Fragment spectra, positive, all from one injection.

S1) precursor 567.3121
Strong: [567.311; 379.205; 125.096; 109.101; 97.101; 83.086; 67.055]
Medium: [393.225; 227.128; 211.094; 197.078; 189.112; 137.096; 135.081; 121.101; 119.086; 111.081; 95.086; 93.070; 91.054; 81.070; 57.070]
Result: Fragments with one fitting formula: 137.096 C9H13O+, 135.081 C9H11O+, 125.096 C8H13O+, 121.101 C9H13+, 111.081 C7H11O+, 109.101 C8H13+, 97.101 C7H13+, 95.086 C7H11+, 93.070 C7H9+, 91.054 C7H7+, 83.086 C6H11+, 81.070 C6H9+, 67.055 C5H7+. No confident formula. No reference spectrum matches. RT = 6.6 min

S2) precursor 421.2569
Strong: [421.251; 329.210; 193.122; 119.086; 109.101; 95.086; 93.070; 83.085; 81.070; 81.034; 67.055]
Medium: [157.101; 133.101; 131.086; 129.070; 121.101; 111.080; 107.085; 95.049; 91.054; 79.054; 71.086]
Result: Formula candidates: C24H37O6+, score 0.59. If C24H37O6+: assigned ions: 329.210 C21H29O3+, 193.122 C12H17O2+, 157.101 C12H13+, 133.101 C10H13+, 131.086 C10H11+, 129.070 C10H9+, 121.101 C9H13+, 119.086 C9H11+, 111.080 C7H11O+, 109.101 C8H13+, 107.085 C8H11+, 95.086 C7H11+, 95.049 C6H7O+, 93.070 C7H9+, 91.054 C7H7+, 83.085 C6H11+, 81.070 C6H9+, 81.034 C5H5O+, 79.054 C6H7+, 71.086 C5H11+, 67.055 C5H7+. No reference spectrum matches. RT = 6.6 min

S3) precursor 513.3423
Strong: [513.350; 189.112 [C9H17O4+]; 127.112 [C8H15O+]; 125.096 [C8H13O+]; 97.101 [C7H13+]; 67.055 [C5H7+]; 57.070 [C4H9+]]
Medium: [371.243 [C20H35O6+]; 369.228 [C20H33O6+]; 227.128 [C12H19O4+]; 171.101 [C9H15O3+]; 153.091 [C9H13O2+]; 135.080 [C9H11O+]; 109.101 [C8H13+]; 107.085 [C8H11+]; 93.070 [C7H9+]; 83.086 [C6H11+]; 81.070 [C6H9+]; 79.054 [C6H7+]; 69.034 [C4H5O+]; 55.055 [C4H7+]]
Weak: [143.106 [C8H15O2+]]
Result: Tentative composition C28H49O8+. Another ion of the same compound would help confirm this. RT = 6.8 min

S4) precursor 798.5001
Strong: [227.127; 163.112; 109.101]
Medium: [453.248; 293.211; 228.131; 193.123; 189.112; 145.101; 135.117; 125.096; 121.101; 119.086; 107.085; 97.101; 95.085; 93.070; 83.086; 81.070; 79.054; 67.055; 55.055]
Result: Fragments with one fitting formula: 145.101 C11H13+, 135.117 C10H15+, 125.096 C8H13O+, 121.101 C9H13+, 119.086 C9H11+, 109.101 C8H13+, 107.085 C8H11+, 97.101 C7H13+, 95.085 C7H11+, 93.070 C7H9+, 83.086 C6H11+, 81.070 C6H9+, 79.054 C6H7+, 67.055 C5H7+, 55.055 C4H7+. No confident formula. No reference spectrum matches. RT = 6.7 min

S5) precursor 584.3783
Strong: [395.244 [C22H35O6+]; 383.243 [C21H35O6+]; 173.118 [C9H17O3+]; 109.101 [C8H13+]; 95.086 [C7H11+]; 93.070 [C7H9+]; 67.054 [C5H7+]]
Medium: [409.257; 369.228 [C20H33O6+]; 155.107 [C9H15O2+]; 137.096 [C9H13O+]; 135.116 [C10H15+]; 125.097 [C8H13O+]; 121.101 [C9H13+]; 119.086 [C9H11+]; 111.080 [C7H11O+]; 107.086 [C8H11+]; 97.101 [C7H13+]; 83.086 [C6H11+]; 81.070 [C6H9+]; 79.055 [C6H7+]; 57.034 [C3H5O+]]
Result: Tentative composition C31H54NO9+. RT = 7.0 min

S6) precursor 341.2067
Strong: [341.207 [precursor]]
Medium: [109.101 [C8H13+]; 95.085 [C7H11+]; 67.055 [C5H7+]]
Weak: [173.118 [C9H17O3+]; 85.948; 69.071 [C5H9+]; 57.070 [C4H9+]]
Result: Tentative composition C17H29N2O5+. RT = 6.8 min

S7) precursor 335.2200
Strong: [335.220 [precursor]]
Medium: [95.086 [C7H11+]; 93.070 [C7H9+]; 81.070 [C6H9+]]
Weak: [330.734; 321.696; 317.211 [C20H29O3+ (H2O lost)]; 271.205 [C19H27O+ (CH2O2 + H2O lost)]; 230.872; 149.096 [C10H13O+]; 133.101 [C10H13+]; 126.943; 121.101 [C9H13+]; 99.081 [C6H11O+]; 67.055 [C5H7+]; 57.910; 55.055 [C4H7+]; 55.013]
Result: Tentative composition C20H31O4+. RT = 6.9 min

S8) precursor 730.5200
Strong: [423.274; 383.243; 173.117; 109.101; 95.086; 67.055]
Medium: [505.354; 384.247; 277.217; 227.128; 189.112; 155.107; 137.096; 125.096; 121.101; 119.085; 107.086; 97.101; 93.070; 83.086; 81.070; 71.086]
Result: Fragments with one fitting formula: 173.117 C9H17O3+, 155.107 C9H15O2+, 137.096 C9H13O+, 125.096 C8H13O+, 121.101 C9H13+, 119.085 C9H11+, 109.101 C8H13+, 107.086 C8H11+, 97.101 C7H13+, 95.086 C7H11+, 93.070 C7H9+, 83.086 C6H11+, 81.070 C6H9+, 71.086 C5H11+, 67.055 C5H7+. Formula candidates: C38H72N3O10+, score 0.09. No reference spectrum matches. RT = 6.7 min

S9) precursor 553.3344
Strong: [553.333 [precursor]; 227.128 [C12H19O4+]; 193.122 [C12H17O2+]; 189.112 [C9H17O4+]; 125.096 [C8H13O+]; 109.101 [C8H13+]; 97.101 [C7H13+]; 67.055 [C5H7+]]
Medium: [393.225 [C20H34NaO6+]; 365.231; 291.195 [C18H27O3+]; 211.095 [C9H16NaO4+]; 171.101 [C9H15O3+]; 153.091 [C9H13O2+]; 135.080 [C9H11O+]; 107.085 [C8H11+]; 95.086 [C7H11+]; 93.070 [C7H9+]; 81.070 [C6H9+]; 79.054 [C6H7+]; 57.070 [C4H9+]; 55.055 [C4H7+]]
Result: Tentative composition C28H50NaO9+. RT = 6.7 min

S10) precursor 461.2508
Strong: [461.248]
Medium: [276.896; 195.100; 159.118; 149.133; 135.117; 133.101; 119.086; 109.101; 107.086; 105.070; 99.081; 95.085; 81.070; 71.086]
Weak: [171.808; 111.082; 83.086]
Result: Fragments with one fitting formula: 135.117 C10H15+, 133.101 C10H13+, 119.086 C9H11+, 109.101 C8H13+, 107.086 C8H11+, 105.070 C8H9+, 99.081 C6H11O+, 95.085 C7H11+, 83.086 C6H11+, 81.070 C6H9+, 71.086 C5H11+. No confident formula. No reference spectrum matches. RT = 6.6 min

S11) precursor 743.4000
Strong: [483.367 [C28H51O6+]; 227.127 [C12H19O4+]; 189.112 [C9H17O4+]; 125.096 [C8H13O+]; 109.101 [C8H13+]; 107.085 [C8H11+]; 97.101 [C7H13+]; 95.086 [C7H11+]; 93.070 [C7H9+]; 83.086 [C6H11+]; 81.070 [C6H9+]; 71.086 [C5H11+]; 67.055 [C5H7+]; 57.070 [C4H9+]]
Medium: [484.373; 399.238 [C21H35O7+]; 171.102 [C9H15O3+]; 123.081 [C8H11O+]; 119.085 [C9H11+]; 85.101 [C6H13+]; 79.054 [C6H7+]; 55.055 [C4H7+]]
Result: A weak lead: PI 25:1;O2, C34H63O15P, [M+H]+. RT = 6.9 min

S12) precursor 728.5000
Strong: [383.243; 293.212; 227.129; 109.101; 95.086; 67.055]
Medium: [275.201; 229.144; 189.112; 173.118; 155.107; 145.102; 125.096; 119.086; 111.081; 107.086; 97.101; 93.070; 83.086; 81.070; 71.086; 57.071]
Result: Fragments with one fitting formula: 173.118 C9H17O3+, 155.107 C9H15O2+, 145.102 C11H13+, 125.096 C8H13O+, 119.086 C9H11+, 111.081 C7H11O+, 109.101 C8H13+, 107.086 C8H11+, 97.101 C7H13+, 95.086 C7H11+, 93.070 C7H9+, 81.070 C6H9+, 67.055 C5H7+. No confident formula. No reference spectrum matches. RT = 6.9 min

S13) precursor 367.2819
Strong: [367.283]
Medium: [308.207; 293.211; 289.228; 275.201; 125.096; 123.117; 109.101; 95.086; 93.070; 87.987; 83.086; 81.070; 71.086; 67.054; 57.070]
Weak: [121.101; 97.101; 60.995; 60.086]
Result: Fragments with one fitting formula: 125.096 C8H13O+, 123.117 C9H15+, 121.101 C9H13+, 109.101 C8H13+, 97.101 C7H13+, 95.086 C7H11+, 93.070 C7H9+, 83.086 C6H11+, 81.070 C6H9+, 71.086 C5H11+, 67.054 C5H7+, 57.070 C4H9+. No confident formula. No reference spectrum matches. RT = 6.6 min

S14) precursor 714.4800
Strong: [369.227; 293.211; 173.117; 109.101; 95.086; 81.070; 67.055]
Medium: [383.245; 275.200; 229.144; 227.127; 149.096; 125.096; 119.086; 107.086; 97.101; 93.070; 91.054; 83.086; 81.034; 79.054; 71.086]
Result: Fragments with one fitting formula: 173.117 C9H17O3+, 149.096 C10H13O+, 125.096 C8H13O+, 119.086 C9H11+, 109.101 C8H13+, 107.086 C8H11+, 97.101 C7H13+, 95.086 C7H11+, 93.070 C7H9+, 91.054 C7H7+, 83.086 C6H11+, 81.070 C6H9+, 81.034 C5H5O+, 79.054 C6H7+, 71.086 C5H11+, 67.055 C5H7+. Formula candidates: C38H68NO11+, score 0.08. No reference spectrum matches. RT = 6.9 min

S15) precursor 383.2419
Strong: [383.244 [precursor]; 109.101 [C8H13+]; 67.055 [C5H7+]]
Medium: [173.117 [C9H17O3+]; 155.106 [C9H15O2+]; 137.096 [C9H13O+]; 119.086 [C9H11+]; 111.080 [C7H11O+]; 95.086 [C7H11+]; 83.085 [C6H11+]; 81.070 [C6H9+]]
Weak: [110.105; 93.070 [C7H9+]; 91.054 [C7H7+]; 59.050 [C3H7O+]]
Result: Tentative composition C21H35O6+. Possibly formed in the source. RT = 6.8 min

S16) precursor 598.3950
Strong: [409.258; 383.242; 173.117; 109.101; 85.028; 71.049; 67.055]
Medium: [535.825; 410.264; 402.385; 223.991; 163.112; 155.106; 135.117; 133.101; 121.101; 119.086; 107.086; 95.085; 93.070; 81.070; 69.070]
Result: Fragments with one fitting formula: 173.117 C9H17O3+, 163.112 C11H15O+, 155.106 C9H15O2+, 135.117 C10H15+, 133.101 C10H13+, 121.101 C9H13+, 119.086 C9H11+, 109.101 C8H13+, 107.086 C8H11+, 95.085 C7H11+, 93.070 C7H9+, 85.028 C4H5O2+, 81.070 C6H9+, 71.049 C4H7O+, 69.070 C5H9+, 67.055 C5H7+. Formula candidates: C32H56NO9+, score 0.41. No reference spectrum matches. RT = 7.1 min

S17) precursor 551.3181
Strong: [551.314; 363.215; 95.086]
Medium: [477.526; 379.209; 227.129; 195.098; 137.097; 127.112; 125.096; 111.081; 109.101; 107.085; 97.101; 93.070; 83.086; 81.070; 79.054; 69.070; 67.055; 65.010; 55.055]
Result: Fragments with one fitting formula: 127.112 C8H15O+, 125.096 C8H13O+, 111.081 C7H11O+, 109.101 C8H13+, 107.085 C8H11+, 97.101 C7H13+, 95.086 C7H11+, 93.070 C7H9+, 83.086 C6H11+, 81.070 C6H9+, 79.054 C6H7+, 69.070 C5H9+, 67.055 C5H7+. No confident formula. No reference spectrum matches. RT = 7.0 min

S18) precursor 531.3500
Strong: [371.241; 369.230; 343.248 [C19H35O5+]; 227.128 [C12H19O4+]; 201.149 [C11H21O3+]; 189.112 [C9H17O4+]; 127.112 [C8H15O+]; 125.096 [C8H13O+]; 109.101 [C8H13+]; 97.101 [C7H13+]; 83.086 [C6H11+]; 57.070 [C4H9+]]
Medium: [387.240; 245.138 [C12H21O5+]; 171.101 [C9H15O3+]; 153.091 [C9H13O2+]; 143.106 [C8H15O2+]; 107.086 [C8H11+]; 95.086 [C7H11+]; 81.070 [C6H9+]; 67.055 [C5H7+]; 55.055 [C4H7+]]
Result: Tentative composition C28H51O9+. RT = 6.8 min

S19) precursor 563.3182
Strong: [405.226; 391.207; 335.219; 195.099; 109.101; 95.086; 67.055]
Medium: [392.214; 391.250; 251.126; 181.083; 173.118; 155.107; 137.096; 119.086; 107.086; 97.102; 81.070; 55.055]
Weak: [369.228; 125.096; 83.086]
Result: Fragments with one fitting formula: 173.118 C9H17O3+, 155.107 C9H15O2+, 137.096 C9H13O+, 119.086 C9H11+, 109.101 C8H13+, 107.086 C8H11+, 95.086 C7H11+, 81.070 C6H9+, 67.055 C5H7+, 55.055 C4H7+. No confident formula. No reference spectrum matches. RT = 6.7 min

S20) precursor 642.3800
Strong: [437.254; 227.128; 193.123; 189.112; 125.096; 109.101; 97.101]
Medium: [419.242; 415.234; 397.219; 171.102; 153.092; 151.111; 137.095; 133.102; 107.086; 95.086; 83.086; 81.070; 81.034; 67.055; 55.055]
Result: Fragments with one fitting formula: 171.102 C9H15O3+, 125.096 C8H13O+, 109.101 C8H13+, 107.086 C8H11+, 97.101 C7H13+, 95.086 C7H11+, 83.086 C6H11+, 81.070 C6H9+, 81.034 C5H5O+, 67.055 C5H7+, 55.055 C4H7+. No confident formula. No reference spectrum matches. RT = 6.9 min

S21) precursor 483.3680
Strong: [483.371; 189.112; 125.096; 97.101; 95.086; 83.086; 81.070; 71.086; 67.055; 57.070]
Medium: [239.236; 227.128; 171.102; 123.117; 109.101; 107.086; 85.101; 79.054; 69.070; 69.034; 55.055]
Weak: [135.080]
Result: Formula candidates: C28H51O6+, score 0.72. Top candidate: [M+H]+ of C28H50O6. If C28H51O6+: assigned ions: 227.128 C12H19O4+, 189.112 C9H17O4+, 171.102 C9H15O3+, 135.080 C9H11O+, 125.096 C8H13O+, 123.117 C9H15+, 109.101 C8H13+, 107.086 C8H11+, 97.101 C7H13+, 95.086 C7H11+, 85.101 C6H13+, 83.086 C6H11+, 81.070 C6H9+, 79.054 C6H7+, 71.086 C5H11+, 69.070 C5H9+, 69.034 C4H5O+, 67.055 C5H7+, 57.070 C4H9+, 55.055 C4H7+. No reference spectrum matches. RT = 6.9 min

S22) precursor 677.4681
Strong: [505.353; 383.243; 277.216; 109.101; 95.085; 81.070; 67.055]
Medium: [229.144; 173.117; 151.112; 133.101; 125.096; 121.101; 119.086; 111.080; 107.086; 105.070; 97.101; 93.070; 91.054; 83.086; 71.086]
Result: Fragments with one fitting formula: 173.117 C9H17O3+, 151.112 C10H15O+, 133.101 C10H13+, 125.096 C8H13O+, 121.101 C9H13+, 119.086 C9H11+, 111.080 C7H11O+, 109.101 C8H13+, 107.086 C8H11+, 105.070 C8H9+, 97.101 C7H13+, 95.085 C7H11+, 93.070 C7H9+, 91.054 C7H7+, 83.086 C6H11+, 81.070 C6H9+, 71.086 C5H11+, 67.055 C5H7+. No confident formula. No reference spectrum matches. RT = 6.8 min

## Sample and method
Instrument: Q Exactive
Preparation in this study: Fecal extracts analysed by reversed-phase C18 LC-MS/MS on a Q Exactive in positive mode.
Run type: medium control
Project: ONR Primary - Rat - fecal
